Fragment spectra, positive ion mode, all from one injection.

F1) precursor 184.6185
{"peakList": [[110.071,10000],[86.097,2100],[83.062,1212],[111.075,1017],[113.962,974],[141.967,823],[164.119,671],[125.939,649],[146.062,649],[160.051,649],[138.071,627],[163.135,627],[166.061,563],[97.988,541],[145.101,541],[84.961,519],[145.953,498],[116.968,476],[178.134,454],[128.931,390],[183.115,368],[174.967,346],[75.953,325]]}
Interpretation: Unassigned. It comes off at 1.1 min.

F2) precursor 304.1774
{"peakList": [[304.175,10000,"C15H22N5O2+ precursor"],[86.095,8506,"C5H12N+"],[245.129,7031,"C14H17N2O2+ loss of CH5N3"],[199.182,5269],[217.134,3994],[120.081,2467],[200.107,1812,"C13H14NO+"],[227.172,1544],[159.094,1510],[98.061,1241,"C5H8NO+"],[129.097,1141],[200.179,990],[244.141,990],[83.059,939,"C4H7N2+"],[110.063,939],[172.111,923,"C12H14N+"],[175.084,906,"C8H9N5+•"],[205.120,839],[189.122,822],[183.152,789],[246.126,789],[136.075,772,"C8H10NO+"],[80.045,638],[121.073,638],[216.139,604],[245.101,570,"C12H13N4O2+ loss of C3H9N"],[197.089,554],[213.133,554,"C9H17N4O2+ loss of C6H5N"],[137.074,537],[249.023,537],[293.090,537],[91.054,520,"C7H7+"],[114.093,520],[249.091,503],[226.123,486],[251.160,453]]}
Interpretation: Ion C15H22N5O2+, likely [M+H]+ of C15H21N5O2; structure open. (p = 0.74). It comes off at 1.1 min.
Structure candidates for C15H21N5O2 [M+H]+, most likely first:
- N=C(N)NCCCC1NC(=O)C(Cc2ccccc2)NC1=O (41%)
- something else (59%)

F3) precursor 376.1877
{"peakList": [[233.126,10000,"C13H17N2O2+"],[261.124,4888,"C17H15N3+•"],[279.138,3284],[116.070,2520,"C5H10NO2+"],[86.096,2189,"C5H12N+"],[136.076,2174,"C8H10NO+"],[376.189,1874],[157.098,1844],[199.182,1649],[171.112,1305,"C8H15N2O2+"],[205.117,1289,"C8H17N2O4+"],[227.179,989,"C17H23+"],[129.101,959,"C6H13N2O+"],[120.078,945],[262.140,870],[245.086,795],[271.198,765],[106.049,660,"C3H8NO3+"],[225.126,630,"C16H17O+"],[234.134,615,"C10H20NO5+"],[217.112,600],[345.150,600],[256.182,585],[270.187,585],[374.184,570],[368.189,555],[91.043,525],[267.160,525],[267.121,495,"C14H19O5+"],[280.140,495],[169.095,480,"C8H13N2O2+"],[215.126,480,"C11H19O4+"],[240.134,480,"C11H18N3O3+"],[140.059,465],[154.046,465],[222.127,465,"C16H16N+"]]}
Interpretation: Tentatively Pro-Tyr-Pro, O=C(NC(Cc1ccc(O)cc1)C(=O)N1CCCC1C(=O)O)C1CCCN1 or a related isomer (C19H25N3O5, [M+H]+). This scan alone may not settle the call. (p = 0.50). It comes off at 1.1 min.
Structure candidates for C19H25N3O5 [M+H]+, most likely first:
- Pro-Tyr-Pro, O=C(NC(Cc1ccc(O)cc1)C(=O)N1CCCC1C(=O)O)C1CCCN1 (39%)
- Tyr-Pro-Pro, NC(Cc1ccc(O)cc1)C(=O)N1CCCC1C(=O)N1CCCC1C(=O)O (3%)
- something else (58%)

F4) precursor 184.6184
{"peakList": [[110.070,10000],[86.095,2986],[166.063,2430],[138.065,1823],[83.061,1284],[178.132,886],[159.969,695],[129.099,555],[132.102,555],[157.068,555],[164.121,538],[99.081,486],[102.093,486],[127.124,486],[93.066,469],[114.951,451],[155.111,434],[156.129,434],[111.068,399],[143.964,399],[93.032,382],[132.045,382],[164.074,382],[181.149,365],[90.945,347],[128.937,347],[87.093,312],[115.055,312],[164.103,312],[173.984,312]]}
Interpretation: No annotation. It comes off at 1.1 min.

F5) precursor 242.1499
{"peakList": [[225.123,10000,"C11H17N2O3+ loss of NH3"],[197.127,4431,"C10H17N2O2+ loss of CH3NO"],[86.095,4355,"C5H12N+"],[84.042,1315],[84.081,976,"C5H10N+"],[226.120,951],[120.082,601],[217.128,563],[155.084,538],[87.100,500],[129.101,488,"C6H13N2O+"],[186.127,475],[110.070,438,"C5H8N3+"],[101.107,400,"C5H13N2+"],[226.069,400],[203.075,363],[104.055,350],[129.065,338],[201.155,338],[130.070,325],[211.150,325],[226.151,325],[227.103,313],[99.988,300],[193.091,300],[198.129,300],[225.262,300]]}
Interpretation: Tentatively CC(C)CC1NC(=O)C(CCC(N)=O)NC1=O or a related isomer (C11H19N3O3, [M+H]+). (p = 0.59). It comes off at 1.1 min.
Structure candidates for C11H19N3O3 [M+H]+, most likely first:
- CC(C)CC1NC(=O)C(CCC(N)=O)NC1=O (59%)
- 3-(5-butan-2-yl-3,6-dioxopiperazin-2-yl)propanamide, CCC(C)C1NC(=O)C(CCC(N)=O)NC1=O (in silico) (3%)
- something else (38%)

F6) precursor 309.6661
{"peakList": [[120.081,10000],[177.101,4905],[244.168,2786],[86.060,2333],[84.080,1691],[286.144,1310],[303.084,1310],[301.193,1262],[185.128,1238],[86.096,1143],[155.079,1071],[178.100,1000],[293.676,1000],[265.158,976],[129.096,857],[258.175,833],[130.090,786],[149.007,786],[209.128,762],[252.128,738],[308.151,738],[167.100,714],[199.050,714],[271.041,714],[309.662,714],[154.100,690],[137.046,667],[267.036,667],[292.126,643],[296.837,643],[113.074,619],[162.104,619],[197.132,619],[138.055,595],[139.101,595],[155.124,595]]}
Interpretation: Fragments with one fitting formula: 86.096 C5H12N+, 86.060 C4H8NO+, 84.080 C5H10N+. Commonly read as 84.080 (lysine or pipecolate immonium), though other structures fit. It comes off at 1.1 min.

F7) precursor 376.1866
{"peakList": [[233.129,10000,"C13H17N2O2+"],[261.123,6802,"C14H17N2O3+"],[136.076,4351],[86.094,3533],[116.069,2524,"C5H10NO2+"],[279.134,2235,"C14H19N2O4+ loss of C5H7NO"],[129.101,2019,"C6H13N2O+"],[270.176,1610],[264.171,1515],[169.066,1130],[234.123,1082,"C12H16N3O2+"],[199.174,1034],[205.117,1010,"C8H17N2O4+"],[227.181,938],[304.134,914],[148.998,889],[127.087,817,"C6H11N2O+"],[330.287,817],[143.083,745],[181.095,721,"C9H13N2O2+"],[201.117,721],[325.149,721],[204.122,697,"C9H18NO4+"],[120.074,673],[171.110,673],[270.131,673,"C13H20NO5+"],[84.076,649],[141.105,649],[291.783,649],[85.083,625],[165.082,625],[206.117,625,"C12H16NO2+"],[236.022,625],[285.117,625],[374.236,625],[130.102,601]]}
Interpretation: Ion C19H26N3O5+, likely [M+H]+ of C19H25N3O5; structure open. (p = 0.80). It comes off at 1.1 min.
Structure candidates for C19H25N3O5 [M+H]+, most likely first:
- Pro-Tyr-Pro, O=C(NC(Cc1ccc(O)cc1)C(=O)N1CCCC1C(=O)O)C1CCCN1 (20%)
- O=C(NC(Cc1ccccc1O)C(=O)N1CCCC1C(=O)O)C1CCCN1 (in silico) (5%)
- O=C(NC(Cc1cccc(O)c1)C(=O)N1CCCC1C(=O)O)C1CCCN1 (in silico) (3%)
- something else (72%)

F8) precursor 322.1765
{"peakList": [[120.080,10000],[219.148,6050,"C13H19N2O+"],[223.107,5347,"C11H15N2O3+ loss of C5H9NO"],[247.141,1254,"C14H19N2O2+ loss of C2H5NO2"],[129.102,1111,"C6H13N2O+"],[121.084,1080],[224.110,926],[220.153,908],[86.095,846,"C5H12N+"],[175.088,722],[86.060,679,"C4H8NO+"],[110.070,617,"C5H8N3+"],[177.102,475,"C10H13N2O+"],[84.081,469,"C5H10N+"],[231.123,451],[136.076,377],[235.127,352],[127.087,346],[205.098,333],[227.110,327],[222.122,321],[248.124,321],[166.088,315]]}
Interpretation: [M+H]+ of C16H23N3O4; probably Val-Phe-Gly, CC(C)C(N)C(=O)NC(Cc1ccccc1)C(=O)NCC(=O)O or a near isomer. Class: Polypeptides. (p = 0.76). It comes off at 1.1 min.
Structure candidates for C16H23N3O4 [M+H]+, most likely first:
- Val-Phe-Gly, CC(C)C(N)C(=O)NC(Cc1ccccc1)C(=O)NCC(=O)O (76%)
- something else (24%)

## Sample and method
Study organism: Homo sapiens
Mass spectrometer: maXis
Sample: medium: brain heart infusion broth; strain: Gardnerella vaginalis JCP8522; material: culture supernatant; extract: SPE, 100% methanol elution; setting: anaerobic; method: C18 reverse phase, positive ESI, maXis Impact HD
Title: HMP cultures full set
